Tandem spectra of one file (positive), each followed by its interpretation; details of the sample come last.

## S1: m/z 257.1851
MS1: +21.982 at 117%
strong (>30%): 73.040 [C2H5N2O+ loss of C11H20O2] 151.147 194.154 [C12H20NO+ loss of CH5NO2] 211.180 257.189 [precursor]
medium (5-30%): 83.086 [C6H11+ loss of C7H14N2O3] 95.086 [C7H11+ loss of C6H14N2O3] 109.101 [C8H13+ loss of C5H12N2O3] 111.044 [C6H7O2+ loss of C7H18N2O] 113.060 [C6H9O2+ loss of C7H16N2O] 137.096 [C9H13O+ loss of C4H12N2O2] 143.117 [C7H15N2O+ loss of C6H10O2] 181.087 193.121
Annotation: Ion C13H25N2O3+, likely [M+H]+ of C13H24N2O3; structure open. (p = 0.81). RT 7.7 min. Energy setting: 30.

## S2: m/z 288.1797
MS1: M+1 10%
strong (>30%): 113.060 [C6H9O2+ loss of C8H17NO3] 119.085 [C9H11+ loss of C5H15NO5] 135.080 [C9H11O+ loss of C5H15NO4] 169.122 [C10H17O2+ loss of C4H9NO3]
medium (5-30%): 57.071 [C4H9+] 95.049 [C6H7O+ loss of C8H19NO4] 103.039 [C4H7O3+ loss of C10H19NO2] 107.049 [C7H7O+ loss of C7H19NO4] 111.118 [C8H15+ loss of C6H11NO5] 123.080 [C8H11O+ loss of C6H15NO4] 177.066 189.127 235.135 253.145 [C14H21O4+ loss of H2O + NH3]
Annotation: Ion C14H26NO5+, likely [M+NH4]+ of C14H22O5; structure open. (p = 0.74). RT 7.7 min. Energy setting: 30.

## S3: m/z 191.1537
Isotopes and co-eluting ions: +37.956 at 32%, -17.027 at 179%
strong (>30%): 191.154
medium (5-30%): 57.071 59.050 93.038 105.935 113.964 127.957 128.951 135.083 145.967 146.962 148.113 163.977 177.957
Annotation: By mass alone: 148.113 C10H14N+. RT 7.7 min. Energy setting: 30.

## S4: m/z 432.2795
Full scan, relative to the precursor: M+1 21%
strong (>30%): 89.061 [C4H9O2+ (piece *CCOCCO)] 133.087 [C6H13O3+ (piece *CCOCCOCCO)]
medium (5-30%): 177.113 [C8H17O4+ (piece *CCOCCOCCOCCO)]
weak (<5%): 87.045 [C4H7O2+]
Annotation: [M+NH4]+ of C18H38O10, probably Nonaethylene glycol, OCCOCCOCCOCCOCCOCCOCCOCCOCCO. Class: Organooxygen compounds. (p = 0.87). RT 7.9 min. Energy setting: 30.
Chance of each structure for C18H38O10 [M+NH4]+: Nonaethylene glycol, OCCOCCOCCOCCOCCOCCOCCOCCOCCO 0.87 | none of these 0.13

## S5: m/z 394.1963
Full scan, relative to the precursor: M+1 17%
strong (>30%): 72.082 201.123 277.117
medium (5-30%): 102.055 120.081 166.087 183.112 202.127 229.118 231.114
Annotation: [M+H]+ of C19H27N3O6; a weak lead is Val-Glu-Phe, CC(C)C(N)C(=O)NC(CCC(=O)O)C(=O)NC(Cc1ccccc1)C(=O)O or something close to it. RT 7.8 min. Energy setting: 30.

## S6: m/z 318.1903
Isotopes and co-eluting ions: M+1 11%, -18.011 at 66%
strong (>30%): 71.086 [C5H11+] 86.097 [C5H12N+] 188.071 205.098
medium (5-30%): 57.071 [C4H9+] 58.066 [C3H8N+] 72.089 85.102 [C6H13+] 88.076 [C4H10NO+] 97.065 [C6H9O+] 101.060 [C5H9O2+] 113.060 [C6H9O2+] 115.075 [C6H11O2+] 237.114
Annotation: Ion formula probably C15H28NO6+. A better scan would help confirm this. (p = 0.78). RT 7.8 min. Energy setting: 30.

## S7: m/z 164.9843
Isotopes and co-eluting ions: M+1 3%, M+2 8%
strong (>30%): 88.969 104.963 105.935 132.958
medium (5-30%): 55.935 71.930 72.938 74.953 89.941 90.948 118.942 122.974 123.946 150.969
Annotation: Reads as inorganic or metal-containing ion. (p = 0.80). RT 7.9 min. Energy setting: 30.

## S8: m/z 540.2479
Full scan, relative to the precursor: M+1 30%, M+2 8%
strong (>30%): 101.072 [C4H9N2O+] 120.081 [C8H10N+] 213.088 [C9H13N2O4+] 219.150 [C13H19N2O+] 259.078 [C13H13N3OS+•] 276.100 [C15H16O5+•] 277.085
medium (5-30%): 72.082 [C4H10N+] 84.045 [C4H6NO+] 166.052 212.103 [C9H14N3O3+] 228.135 [C10H18N3O3+] 247.145 [C14H19N2O2+] 294.110 [C13H16N3O5+]
Annotation: Ion C24H38N5O7S+, likely [M+H]+ of C24H37N5O7S; structure open. (p = 0.81). RT 7.9 min. Energy setting: 30.
Chance of each structure for C24H37N5O7S [M+H]+: CC(C)C(NC(=O)C(N)Cc1ccccc1)C(=O)NC(CCC(N)=O)C(=O)NC(CCS(C)=O)C(=O)O (in silico) 0.19 | none of these 0.81

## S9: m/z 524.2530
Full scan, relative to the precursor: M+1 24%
strong (>30%): 101.072 [C4H9N2O+] 120.081 [C8H10N+] 219.150 [C13H19N2O+] 260.108 261.089 [C13H13N2O4+]
medium (5-30%): 72.082 [C4H10N+] 84.045 [C4H6NO+] 150.059 [C5H12NO2S+] 167.082 [C8H11N2O2+] 213.087 [C9H13N2O4+] 228.134 243.079 247.145 [C14H19N2O2+] 278.117
Annotation: Ion formula probably C24H38N5O6S+. (p = 0.89). RT 7.9 min. Energy setting: 30.

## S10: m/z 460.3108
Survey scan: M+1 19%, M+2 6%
strong (>30%): 89.060 [C4H9O2+] 103.039 [C4H7O3+] 133.087 [C6H13O3+]
medium (5-30%): 57.071 [C4H9+] 71.086 [C5H11+] 75.027 85.102 [C6H13+] 86.097 117.074 129.102 177.113 [C8H17O4+] 283.282 301.295 357.354
Annotation: Ion formula probably C20H46NO10+. (p = 0.52). RT 7.9 min. Energy setting: 30.
Chance of each structure for C20H42O10 [M+NH4]+: OCCOCCOCCOCCOCCCCOCCOCCOCCOCCO 0.24 | none of these 0.76

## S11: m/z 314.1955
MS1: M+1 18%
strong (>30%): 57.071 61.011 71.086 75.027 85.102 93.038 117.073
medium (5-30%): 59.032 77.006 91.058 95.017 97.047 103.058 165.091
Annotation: Ion formula probably C16H28NO5+. A better scan would help confirm this. Much of the strong signal is not assigned to this ion. RT 7.9 min. Energy setting: 30.

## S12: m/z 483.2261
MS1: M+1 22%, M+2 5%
strong (>30%): 86.097 [C5H12N+] 120.081 [C8H10N+] 233.164
medium (5-30%): 205.065 217.101 [C9H17N2O2S+] 223.076 234.167 261.162
Annotation: Ion formula C22H35N4O6S+; adduct and structure open. (p = 0.99). RT 7.7 min. Energy setting: 30.

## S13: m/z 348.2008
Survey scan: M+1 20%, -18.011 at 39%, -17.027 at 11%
strong (>30%): 169.087 [C9H13O3+ loss of C7H17NO4]
medium (5-30%): 57.071 [C4H9+] 71.086 [C5H11+] 85.102 [C6H13+] 95.016 101.060 [C5H9O2+] 109.065 [C7H9O+] 136.062
weak (<5%): 170.090
Annotation: Ion formula probably C16H30NO7+. (p = 0.55). RT 7.9 min. Energy setting: 30.

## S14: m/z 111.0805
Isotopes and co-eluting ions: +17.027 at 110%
strong (>30%): 111.081 [precursor]
medium (5-30%): 55.055 [C4H7+ loss of C3H4O] 80.014 83.086 [C6H11+ loss of CO] 93.071 [C7H9+ loss of H2O] 106.905
Annotation: Ion formula probably C7H11O+. (p = 0.89). RT 7.9 min. Energy setting: 30.
Chance of each structure for C7H10O [M+H]+: 2,4-dimethylcyclopent-3-en-1-one, CC1=CC(C)C(=O)C1 0.26 | 2-methyl-4-methylidenecyclopentan-1-one, C=C1CC(=O)C(C)C1 0.10 | 2,3-dimethylcyclopent-3-en-1-one, CC1=CCC(=O)C1C 0.09 | none of these 0.55

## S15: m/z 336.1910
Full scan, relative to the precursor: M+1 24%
strong (>30%): 72.082 [C4H10N+] 143.117 [C7H15N2O+ loss of C10H11NO3] 166.087 [C9H12NO2+ loss of C8H14N2O2] 171.113 [C8H15N2O2+ loss of C9H11NO2] 237.124 [C12H17N2O3+ loss of C5H9NO]
medium (5-30%): 88.076 [C4H10NO+] 115.075 [C6H11O2+] 120.081 [C8H10N+]
Annotation: [M+H]+ of C17H25N3O4; a weak lead is Ala-Val-Phe, CC(N)C(=O)NC(C(=O)NC(Cc1ccccc1)C(=O)O)C(C)C or something close to it. Class: Polypeptides. (p = 0.53). RT 7.7 min. Energy setting: 30.
Chance of each structure for C17H25N3O4 [M+H]+: Ala-Val-Phe, CC(N)C(=O)NC(C(=O)NC(Cc1ccccc1)C(=O)O)C(C)C 0.25 | Val-Ala-Phe, CC(NC(=O)C(N)C(C)C)C(=O)NC(Cc1ccccc1)C(=O)O 0.07 | none of these 0.68

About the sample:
Sample origin: Homo sapiens
Mass spectrometer: Agilent 6545 QTOF
Sample: material: breast cancer cells; genotype: KDM2B knockdown (shKDM2B); extract: 80% methanol; strain: MDA-MB-231; chromatography: Reversed phase; Agilent InfityLab Poroshell 120 SB-C18 (100 x 2.1mm, 2.7um)
Data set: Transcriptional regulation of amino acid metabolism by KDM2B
